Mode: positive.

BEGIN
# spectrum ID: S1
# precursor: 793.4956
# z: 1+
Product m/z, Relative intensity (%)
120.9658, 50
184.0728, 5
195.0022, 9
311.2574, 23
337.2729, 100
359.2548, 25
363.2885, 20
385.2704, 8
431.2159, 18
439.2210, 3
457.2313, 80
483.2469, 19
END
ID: Best ion formula, uncertain: C42H75NaO10P+. Retention 42.1 min.
Peak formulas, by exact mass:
  359.2548: C21H36NaO3+
  337.2729: C21H37O3+
  311.2574: C19H35O3+
  195.0022: C3H9NaO6P+

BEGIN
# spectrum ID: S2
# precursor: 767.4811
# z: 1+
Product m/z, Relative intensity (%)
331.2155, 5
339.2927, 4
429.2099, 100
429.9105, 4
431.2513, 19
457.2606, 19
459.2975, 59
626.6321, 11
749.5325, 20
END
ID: The ion is C40H73NaO10P+. A better scan would help confirm this. Retention 42.2 min.

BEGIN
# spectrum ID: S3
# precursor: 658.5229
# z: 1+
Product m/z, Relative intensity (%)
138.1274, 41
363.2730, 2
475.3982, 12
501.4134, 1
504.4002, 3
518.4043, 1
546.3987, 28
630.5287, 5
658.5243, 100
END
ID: Likely inorganic or metal-containing ion. A better scan would help confirm this. Retention 42.3 min.

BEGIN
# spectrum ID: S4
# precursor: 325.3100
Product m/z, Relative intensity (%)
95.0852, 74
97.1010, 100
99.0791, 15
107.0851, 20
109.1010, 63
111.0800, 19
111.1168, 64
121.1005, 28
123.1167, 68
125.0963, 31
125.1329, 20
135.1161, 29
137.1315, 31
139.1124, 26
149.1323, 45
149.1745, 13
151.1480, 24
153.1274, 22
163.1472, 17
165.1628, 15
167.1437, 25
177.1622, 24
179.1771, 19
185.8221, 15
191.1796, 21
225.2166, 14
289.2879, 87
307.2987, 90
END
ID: Ion C21H41O2+, likely [M+H]+ of C21H40O2; structure open. Class: Fatty Acyls. Retention 42.3 min.
Peak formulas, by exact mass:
  307.2987: C21H39O+ (loss of H2O)
  289.2879: C21H37+ (loss of 2 H2O)
  167.1437: C11H19O+
  165.1628: C12H21+
  163.1472: C12H19+
  153.1274: C10H17O+
  151.1480: C11H19+
  149.1323: C11H17+
  139.1124: C9H15O+
  137.1315: C10H17+
  135.1161: C10H15+
  125.1329: C9H17+
  125.0963: C8H13O+
  123.1167: C9H15+
  121.1005: C9H13+
  111.1168: C8H15+
  111.0800: C7H11O+
  109.1010: C8H13+
  107.0851: C8H11+
  97.1010: C7H13+
  95.0852: C7H11+

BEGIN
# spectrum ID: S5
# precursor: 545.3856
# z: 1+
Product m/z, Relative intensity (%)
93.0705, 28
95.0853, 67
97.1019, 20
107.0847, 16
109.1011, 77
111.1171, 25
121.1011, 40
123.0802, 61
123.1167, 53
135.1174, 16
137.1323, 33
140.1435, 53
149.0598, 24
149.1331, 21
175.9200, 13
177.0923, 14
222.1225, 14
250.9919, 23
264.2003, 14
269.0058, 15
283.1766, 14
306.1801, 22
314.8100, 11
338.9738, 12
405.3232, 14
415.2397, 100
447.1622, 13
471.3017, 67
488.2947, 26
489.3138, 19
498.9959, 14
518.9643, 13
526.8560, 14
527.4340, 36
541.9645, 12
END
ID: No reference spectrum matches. No confident formula. Fragments with one fitting formula: 149.1331 C11H17+, 140.1435 C9H18N+, 137.1323 C10H17+, 135.1174 C10H15+, 123.1167 C9H15+, 121.1011 C9H13+, 111.1171 C8H15+, 109.1011 C8H13+, 107.0847 C8H11+, 97.1019 C7H13+, 95.0853 C7H11+, 93.0705 C7H9+. Retention 42.5 min.

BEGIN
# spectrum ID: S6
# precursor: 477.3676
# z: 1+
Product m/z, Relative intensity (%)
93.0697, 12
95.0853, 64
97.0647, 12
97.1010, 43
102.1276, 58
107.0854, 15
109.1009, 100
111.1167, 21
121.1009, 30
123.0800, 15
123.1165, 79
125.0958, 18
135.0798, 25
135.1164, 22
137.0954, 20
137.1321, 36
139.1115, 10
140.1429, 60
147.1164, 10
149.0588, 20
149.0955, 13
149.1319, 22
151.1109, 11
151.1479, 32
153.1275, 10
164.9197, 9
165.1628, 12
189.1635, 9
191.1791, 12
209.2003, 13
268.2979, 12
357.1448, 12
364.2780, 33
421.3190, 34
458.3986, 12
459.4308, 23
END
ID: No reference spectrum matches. Formula candidates: C28H49N2O4+ (score 0.42, explains 91%). Fragments with one fitting formula: 165.1628 C12H21+, 153.1275 C10H17O+, 151.1479 C11H19+, 149.1319 C11H17+, 147.1164 C11H15+, 140.1429 C9H18N+, 137.1321 C10H17+, 135.1164 C10H15+, 123.1165 C9H15+, 121.1009 C9H13+, 111.1167 C8H15+, 109.1009 C8H13+, 107.0854 C8H11+, 102.1276 C6H16N+, 97.1010 C7H13+, 95.0853 C7H11+, 93.0697 C7H9+. Retention 42.5 min.

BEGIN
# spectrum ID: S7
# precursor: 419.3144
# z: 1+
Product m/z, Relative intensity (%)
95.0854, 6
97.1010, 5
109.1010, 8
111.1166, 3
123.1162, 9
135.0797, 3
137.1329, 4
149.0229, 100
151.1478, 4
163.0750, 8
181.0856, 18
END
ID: Ion C26H43O4+, likely [M+H]+ of C26H42O4; structure open. Retention 42.6 min.
Peak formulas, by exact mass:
  181.0856: C10H13O3+
  163.0750: C10H11O2+
  151.1478: C11H19+
  149.0229: C8H5O3+
  123.1162: C9H15+
  109.1010: C8H13+
  97.1010: C7H13+
  95.0854: C7H11+

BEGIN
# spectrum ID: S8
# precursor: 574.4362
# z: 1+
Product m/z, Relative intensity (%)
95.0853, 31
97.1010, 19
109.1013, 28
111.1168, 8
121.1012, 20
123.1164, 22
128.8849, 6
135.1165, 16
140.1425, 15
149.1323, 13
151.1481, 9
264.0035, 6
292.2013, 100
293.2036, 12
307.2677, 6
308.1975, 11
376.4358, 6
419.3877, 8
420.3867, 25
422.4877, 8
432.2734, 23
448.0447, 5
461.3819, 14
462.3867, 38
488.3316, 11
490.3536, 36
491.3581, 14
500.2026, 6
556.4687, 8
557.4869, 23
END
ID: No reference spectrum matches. No confident formula. Fragments with one fitting formula: 151.1481 C11H19+, 149.1323 C11H17+, 140.1425 C9H18N+, 135.1165 C10H15+, 123.1164 C9H15+, 121.1012 C9H13+, 111.1168 C8H15+, 109.1013 C8H13+, 97.1010 C7H13+, 95.0853 C7H11+. Retention 42.7 min.

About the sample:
Species: Homo sapiens
Instrument: LTQ Orbitrap Velos
Study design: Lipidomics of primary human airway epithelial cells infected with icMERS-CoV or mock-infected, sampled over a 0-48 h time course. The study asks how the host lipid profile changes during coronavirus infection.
Material: primary human airway epithelial cells
Treatment: mock infection
Method: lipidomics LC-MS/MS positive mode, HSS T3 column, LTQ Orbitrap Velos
Time: 0 h
Project: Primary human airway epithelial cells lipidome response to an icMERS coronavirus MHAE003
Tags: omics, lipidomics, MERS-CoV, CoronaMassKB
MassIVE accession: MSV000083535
